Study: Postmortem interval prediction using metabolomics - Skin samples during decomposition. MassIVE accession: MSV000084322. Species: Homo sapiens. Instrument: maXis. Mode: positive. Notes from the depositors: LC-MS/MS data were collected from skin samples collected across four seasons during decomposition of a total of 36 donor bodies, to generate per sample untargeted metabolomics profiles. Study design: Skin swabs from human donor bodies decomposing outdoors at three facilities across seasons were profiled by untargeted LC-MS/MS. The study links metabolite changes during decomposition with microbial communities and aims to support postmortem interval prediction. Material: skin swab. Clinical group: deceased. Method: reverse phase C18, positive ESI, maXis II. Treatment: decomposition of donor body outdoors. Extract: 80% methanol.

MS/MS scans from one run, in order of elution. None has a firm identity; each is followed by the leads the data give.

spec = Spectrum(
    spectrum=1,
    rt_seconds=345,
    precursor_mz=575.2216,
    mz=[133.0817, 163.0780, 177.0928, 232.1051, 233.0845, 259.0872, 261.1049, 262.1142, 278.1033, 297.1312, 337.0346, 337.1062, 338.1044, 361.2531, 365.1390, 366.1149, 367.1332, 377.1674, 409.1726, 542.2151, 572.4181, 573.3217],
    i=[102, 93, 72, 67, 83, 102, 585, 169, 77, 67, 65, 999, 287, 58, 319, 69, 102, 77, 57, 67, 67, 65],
    ann=["", "", "C11H13O2+", "", "", "", "", "", "", "", "", "", "", "", "", "", "", "", "", "", "", ""]
)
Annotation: Likely formula C31H36O9 ([M+Na]+, ion C31H36NaO9+). This scan alone may not settle the call. Estimated probability 0.74.

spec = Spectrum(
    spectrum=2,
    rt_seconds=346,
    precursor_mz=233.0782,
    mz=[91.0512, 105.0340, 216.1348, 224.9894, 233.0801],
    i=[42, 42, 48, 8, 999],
    ann=["", "C7H5O+ (C4H9NaO3 lost)", "", "", "C11H14NaO4+ (precursor)"]
)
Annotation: Ion formula probably C11H14NaO4+. Class: Benzene and substituted derivatives. Estimated probability 0.54.
Structure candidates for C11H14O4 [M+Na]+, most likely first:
ethyl 3,5-dimethoxybenzoate, CCOC(=O)c1cc(OC)cc(OC)c1: 7%
2,2-dimethoxyethyl benzoate, COC(COC(=O)c1ccccc1)OC: 4%
something else: 89%

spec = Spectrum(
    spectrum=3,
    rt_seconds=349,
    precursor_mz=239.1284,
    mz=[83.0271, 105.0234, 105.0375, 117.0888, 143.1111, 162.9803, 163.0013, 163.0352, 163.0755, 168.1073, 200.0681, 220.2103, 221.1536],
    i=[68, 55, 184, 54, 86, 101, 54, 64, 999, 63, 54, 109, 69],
    ann=["", "", "", "", "", "", "", "", "C10H11O2+ (C3H8O2 lost)", "", "", "", ""]
)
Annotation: Likely formula C13H18O4 ([M+H]+, ion C13H19O4+). Class: Benzene and substituted derivatives. This scan alone may not settle the call. Estimated probability 0.89.

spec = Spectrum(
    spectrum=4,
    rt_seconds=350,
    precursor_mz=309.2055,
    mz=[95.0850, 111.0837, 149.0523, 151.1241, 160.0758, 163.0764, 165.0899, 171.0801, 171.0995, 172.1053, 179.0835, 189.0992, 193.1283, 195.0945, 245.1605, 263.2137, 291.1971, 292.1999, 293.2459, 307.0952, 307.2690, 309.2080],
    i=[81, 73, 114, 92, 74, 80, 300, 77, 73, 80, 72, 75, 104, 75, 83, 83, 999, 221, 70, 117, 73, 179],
    ann=["C7H11+", "", "", "", "", "C10H11O2+ (C8H18O2 lost)", "C10H13O2+ (C8H16O2 lost)", "", "", "", "", "", "", "", "", "", "C18H27O3+ (H2O lost)", "", "", "", "", "C18H29O4+ (precursor)"]
)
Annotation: Ion formula probably C18H29O4+. This scan alone may not settle the call. Estimated probability 0.88.

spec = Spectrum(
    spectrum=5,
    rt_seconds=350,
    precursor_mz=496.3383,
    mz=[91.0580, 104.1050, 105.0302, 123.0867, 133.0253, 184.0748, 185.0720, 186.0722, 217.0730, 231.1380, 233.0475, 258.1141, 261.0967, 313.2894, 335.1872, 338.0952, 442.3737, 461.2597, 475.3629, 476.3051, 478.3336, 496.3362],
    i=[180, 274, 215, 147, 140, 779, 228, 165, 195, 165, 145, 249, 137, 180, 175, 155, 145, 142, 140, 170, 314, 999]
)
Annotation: Ion formula probably C24H51NO7P+.

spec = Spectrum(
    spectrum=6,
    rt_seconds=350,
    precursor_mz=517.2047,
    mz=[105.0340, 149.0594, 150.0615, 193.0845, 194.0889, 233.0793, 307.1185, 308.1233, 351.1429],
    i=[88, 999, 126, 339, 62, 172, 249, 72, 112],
    ann=["C7H5O+", "C9H9O2+", "", "C11H13O3+", "", "C13H13O4+", "C16H19O6+", "", "C18H23O7+ (C9H10O3 lost)"]
)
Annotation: Ion formula probably C27H33O10+. Class: Benzene and substituted derivatives. Estimated probability 0.90.
Structure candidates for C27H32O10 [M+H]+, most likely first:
O=C(CCCC(=O)OCCOCCOC(=O)c1ccccc1)OCCOCCOC(=O)c1ccccc1 (in silico): 15%
CC(C)(C(=O)OCCOCCOC(=O)c1ccccc1)C(=O)OCCOCCOC(=O)c1ccccc1 (in silico): 3%
something else: 82%

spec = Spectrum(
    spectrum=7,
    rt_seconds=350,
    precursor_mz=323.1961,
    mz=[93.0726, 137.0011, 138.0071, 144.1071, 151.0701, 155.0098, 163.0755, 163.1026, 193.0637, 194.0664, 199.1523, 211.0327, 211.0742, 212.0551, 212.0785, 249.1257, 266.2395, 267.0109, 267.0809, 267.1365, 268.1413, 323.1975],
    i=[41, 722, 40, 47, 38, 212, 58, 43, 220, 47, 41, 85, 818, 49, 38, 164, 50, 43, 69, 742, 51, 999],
    ann=["", "C3H6O4P+ (C12H26O lost)", "", "", "", "C3H8O5P+ (C12H24 lost)", "C10H11O2+ (C5H21O3P lost)", "", "C7H14O4P+ (C8H18O lost)", "", "", "", "C7H16O5P+ (C8H16 lost)", "", "", "C11H22O4P+ (C4H10O lost)", "", "", "", "C11H24O5P+ (C4H8 lost)", "", "C15H32O5P+ (precursor)"]
)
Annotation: Ion formula probably C15H32O5P+. Estimated probability 0.66.
Structure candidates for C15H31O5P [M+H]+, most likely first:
butyl 3-dibutoxyphosphorylpropanoate, CCCCOC(=O)CCP(=O)(OCCCC)OCCCC: 42%
butyl 2-dibutoxyphosphorylpropanoate, CCCCOC(=O)C(C)P(=O)(OCCCC)OCCCC: 7%
something else: 51%

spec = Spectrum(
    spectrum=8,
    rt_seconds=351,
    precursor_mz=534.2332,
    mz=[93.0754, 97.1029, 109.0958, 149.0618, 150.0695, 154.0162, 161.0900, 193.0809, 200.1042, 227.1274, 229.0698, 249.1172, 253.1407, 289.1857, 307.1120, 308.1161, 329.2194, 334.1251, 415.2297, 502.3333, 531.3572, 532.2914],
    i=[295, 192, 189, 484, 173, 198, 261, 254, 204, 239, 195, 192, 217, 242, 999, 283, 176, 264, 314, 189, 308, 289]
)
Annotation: The ion is C27H36NO10+. This scan alone may not settle the call.

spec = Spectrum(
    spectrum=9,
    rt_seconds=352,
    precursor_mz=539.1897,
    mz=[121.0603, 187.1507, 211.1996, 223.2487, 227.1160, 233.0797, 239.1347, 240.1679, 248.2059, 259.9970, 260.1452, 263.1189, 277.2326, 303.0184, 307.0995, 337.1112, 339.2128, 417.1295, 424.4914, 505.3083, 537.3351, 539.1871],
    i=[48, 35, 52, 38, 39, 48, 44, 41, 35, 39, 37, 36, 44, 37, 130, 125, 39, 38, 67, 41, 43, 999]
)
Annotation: Ion formula probably C27H32NaO10+. This ion alone may not settle the call.

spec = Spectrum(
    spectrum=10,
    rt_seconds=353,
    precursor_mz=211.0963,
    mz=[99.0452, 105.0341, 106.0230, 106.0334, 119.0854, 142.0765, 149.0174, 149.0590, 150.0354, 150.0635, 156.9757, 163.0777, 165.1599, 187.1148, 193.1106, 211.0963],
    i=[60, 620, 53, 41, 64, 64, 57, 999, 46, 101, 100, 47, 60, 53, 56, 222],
    ann=["C5H7O2+ (C6H8O2 lost)", "C7H5O+ benzoyl", "", "", "C9H11+ (C2H4O4 lost)", "", "", "C9H9O2+ (*CCOC(=O)c1ccccc1)", "", "", "", "", "", "", "", "C11H15O4+ (precursor)"]
)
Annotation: Likely 2-(2-Hydroxyethoxy)ethyl benzoate, O=C(OCCOCCO)c1ccccc1 (C11H14O4, [M+H]+). Class: Benzene and substituted derivatives. This scan alone may not settle the call. Estimated probability 0.76.
Structure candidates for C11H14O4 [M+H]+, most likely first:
2-(2-Hydroxyethoxy)ethyl benzoate, O=C(OCCOCCO)c1ccccc1: 76%
something else: 24%

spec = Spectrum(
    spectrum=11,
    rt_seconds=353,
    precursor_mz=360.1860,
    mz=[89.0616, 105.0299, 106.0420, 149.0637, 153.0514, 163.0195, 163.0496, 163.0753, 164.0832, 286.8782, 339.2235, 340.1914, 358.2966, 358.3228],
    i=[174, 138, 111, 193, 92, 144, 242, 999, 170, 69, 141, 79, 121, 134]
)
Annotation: Ion formula probably C13H30NO10+. The call may need more than this one scan.

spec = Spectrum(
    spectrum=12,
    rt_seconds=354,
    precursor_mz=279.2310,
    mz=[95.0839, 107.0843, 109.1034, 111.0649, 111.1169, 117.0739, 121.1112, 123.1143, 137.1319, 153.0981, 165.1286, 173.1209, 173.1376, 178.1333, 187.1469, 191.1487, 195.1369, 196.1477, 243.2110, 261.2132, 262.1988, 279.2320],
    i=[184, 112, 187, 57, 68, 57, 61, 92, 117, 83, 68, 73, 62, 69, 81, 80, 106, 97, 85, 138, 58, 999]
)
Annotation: Ion formula probably C18H31O2+.

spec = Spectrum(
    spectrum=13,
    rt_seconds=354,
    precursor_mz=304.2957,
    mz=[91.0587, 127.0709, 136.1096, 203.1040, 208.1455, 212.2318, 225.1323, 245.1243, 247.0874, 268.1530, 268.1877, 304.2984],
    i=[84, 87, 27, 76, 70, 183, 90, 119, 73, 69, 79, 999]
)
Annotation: The ion is C21H38N+. This scan alone may not settle the call.

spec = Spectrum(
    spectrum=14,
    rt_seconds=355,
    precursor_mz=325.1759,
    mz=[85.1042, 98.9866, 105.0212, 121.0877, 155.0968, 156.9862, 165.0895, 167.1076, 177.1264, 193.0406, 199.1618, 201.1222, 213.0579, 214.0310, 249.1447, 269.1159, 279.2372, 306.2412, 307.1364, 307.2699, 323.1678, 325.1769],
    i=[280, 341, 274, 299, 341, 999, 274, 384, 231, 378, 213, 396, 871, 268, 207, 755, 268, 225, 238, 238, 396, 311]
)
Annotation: Ion formula probably C14H30O6P+. This scan alone may not settle the call. Some main peaks are unassigned, so the spectrum may be mixed.

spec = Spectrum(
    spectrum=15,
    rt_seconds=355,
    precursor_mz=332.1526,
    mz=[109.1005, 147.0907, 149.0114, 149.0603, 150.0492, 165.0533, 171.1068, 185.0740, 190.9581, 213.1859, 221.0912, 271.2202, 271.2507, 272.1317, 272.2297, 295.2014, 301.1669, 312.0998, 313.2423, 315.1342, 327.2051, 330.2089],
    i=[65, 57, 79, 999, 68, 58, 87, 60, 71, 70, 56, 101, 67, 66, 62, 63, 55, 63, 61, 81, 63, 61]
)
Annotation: Ranked ion formulas (unconfirmed): C15H26NO5S+ 0.14. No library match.

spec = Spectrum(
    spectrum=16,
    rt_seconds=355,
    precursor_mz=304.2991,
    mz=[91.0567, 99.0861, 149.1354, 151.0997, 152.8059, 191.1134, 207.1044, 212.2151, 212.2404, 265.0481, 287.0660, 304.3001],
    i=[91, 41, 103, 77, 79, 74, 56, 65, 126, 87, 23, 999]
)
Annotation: Ion formula probably C21H38N+.

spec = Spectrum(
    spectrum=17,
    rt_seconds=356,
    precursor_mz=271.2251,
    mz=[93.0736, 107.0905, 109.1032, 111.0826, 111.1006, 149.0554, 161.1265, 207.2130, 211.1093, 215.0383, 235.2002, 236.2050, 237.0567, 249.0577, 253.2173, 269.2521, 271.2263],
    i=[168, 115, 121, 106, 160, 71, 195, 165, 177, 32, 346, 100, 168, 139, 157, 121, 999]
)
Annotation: Ion formula probably C16H31O3+. This scan alone may not settle the call.

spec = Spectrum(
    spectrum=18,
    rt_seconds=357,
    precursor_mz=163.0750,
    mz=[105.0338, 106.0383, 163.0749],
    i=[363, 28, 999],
    ann=["C7H5O+ (C3H6O lost)", "", "C10H11O2+ (precursor)"]
)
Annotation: The ion is C10H11O2+. Estimated probability 1.00.
Structure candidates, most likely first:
Allyl benzoate, C=CCOC(=O)c1ccccc1 as [M+H]+: 38%
Benzoylacetone, CC(=O)CC(=O)c1ccccc1 as [M+H]+: 11%
3-hydroxypropyl benzoate, O=C(OCCCO)c1ccccc1 as [M+H-H2O]+: 6%
something else: 45%

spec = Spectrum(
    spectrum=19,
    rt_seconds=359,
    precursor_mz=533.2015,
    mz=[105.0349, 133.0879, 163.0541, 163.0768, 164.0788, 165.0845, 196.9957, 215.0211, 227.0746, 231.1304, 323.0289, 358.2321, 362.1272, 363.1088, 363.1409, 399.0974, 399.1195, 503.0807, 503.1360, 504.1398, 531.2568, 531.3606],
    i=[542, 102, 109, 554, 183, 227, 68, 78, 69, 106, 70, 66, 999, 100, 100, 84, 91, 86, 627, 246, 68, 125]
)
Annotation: Likely C#CCN(Cc1cc2c(=O)[nH]c(C)nc2cc1C)c1ccc(C(=O)NC(CCc2nn[nH]n2)C(=O)O)c(F)c1 (C26H25FN8O4, [M+H]+). Class: Benzene and substituted derivatives. This scan alone may not settle the call. Estimated probability 0.74.
Structure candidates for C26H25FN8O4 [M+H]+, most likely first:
C#CCN(Cc1cc2c(=O)[nH]c(C)nc2cc1C)c1ccc(C(=O)NC(CCc2nn[nH]n2)C(=O)O)c(F)c1: 74%
something else: 26%

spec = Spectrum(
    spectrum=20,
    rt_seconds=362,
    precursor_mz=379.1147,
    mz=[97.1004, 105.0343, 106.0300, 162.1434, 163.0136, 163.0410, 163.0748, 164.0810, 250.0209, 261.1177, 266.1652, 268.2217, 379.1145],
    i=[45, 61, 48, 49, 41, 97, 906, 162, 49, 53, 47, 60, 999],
    ann=["C7H13+", "C7H5O+", "", "", "", "", "", "", "", "", "", "", "C20H20NaO6+ (precursor)"]
)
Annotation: Ion formula probably C20H20NaO6+. Estimated probability 0.59.

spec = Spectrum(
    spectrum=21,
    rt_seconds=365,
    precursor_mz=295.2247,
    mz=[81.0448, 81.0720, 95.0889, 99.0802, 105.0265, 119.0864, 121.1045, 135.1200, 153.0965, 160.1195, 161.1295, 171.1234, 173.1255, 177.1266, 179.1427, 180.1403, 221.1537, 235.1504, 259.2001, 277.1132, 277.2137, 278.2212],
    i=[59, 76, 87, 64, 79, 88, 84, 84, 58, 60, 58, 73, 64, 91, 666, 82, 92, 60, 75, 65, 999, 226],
    ann=["", "", "", "C6H11O+ (C12H20O2 lost)", "", "C9H11+ (C9H20O3 lost)", "", "", "", "", "", "", "", "C12H17O+ (C6H14O2 lost)", "C12H19O+ (C6H12O2 lost)", "", "C14H21O2+ (C4H10O lost)", "", "", "", "C18H29O2+ (H2O lost)", ""]
)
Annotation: Likely formula C18H30O3 ([M+H]+, ion C18H31O3+). This scan alone may not settle the call. Estimated probability 0.86.

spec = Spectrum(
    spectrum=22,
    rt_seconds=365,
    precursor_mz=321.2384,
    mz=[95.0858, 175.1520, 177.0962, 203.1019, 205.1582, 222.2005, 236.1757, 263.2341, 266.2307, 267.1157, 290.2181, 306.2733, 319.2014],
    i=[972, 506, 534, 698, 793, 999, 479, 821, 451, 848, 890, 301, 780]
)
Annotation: Ion formula probably C20H33O3+. This scan alone may not settle the call.
